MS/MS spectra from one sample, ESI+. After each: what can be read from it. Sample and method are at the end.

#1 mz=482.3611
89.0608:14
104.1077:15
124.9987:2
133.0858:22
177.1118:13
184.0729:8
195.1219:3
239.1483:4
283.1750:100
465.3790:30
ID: Ion formula probably C24H53NO6P+. tR 118 s.

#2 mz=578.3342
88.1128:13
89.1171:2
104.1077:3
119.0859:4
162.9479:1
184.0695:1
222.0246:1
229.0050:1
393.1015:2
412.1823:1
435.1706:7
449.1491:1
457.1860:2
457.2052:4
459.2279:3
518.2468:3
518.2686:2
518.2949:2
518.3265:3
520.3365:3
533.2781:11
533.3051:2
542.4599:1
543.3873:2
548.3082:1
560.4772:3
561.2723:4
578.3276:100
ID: Mass differences fit C2H7N to 533.2781. Fragments with one fitting formula: 119.0859 C9H11+, 104.1077 C5H14NO+, 88.1128 C5H14N+. Commonly read as 104.1077 (choline), though other structures fit. Formula: undetermined. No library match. tR 119 s.

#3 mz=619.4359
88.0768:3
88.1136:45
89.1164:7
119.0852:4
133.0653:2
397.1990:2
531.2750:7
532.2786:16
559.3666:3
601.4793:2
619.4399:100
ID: Ion formula probably C31H64NaO10+. Another ion of the same compound would help confirm this. tR 120 s.

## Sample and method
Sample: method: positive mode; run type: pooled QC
Study: Metabolomics Workbench ST000673 - GNPS - Lipidomics in (SIDS) Sudden Infant Death Syndrome
Repository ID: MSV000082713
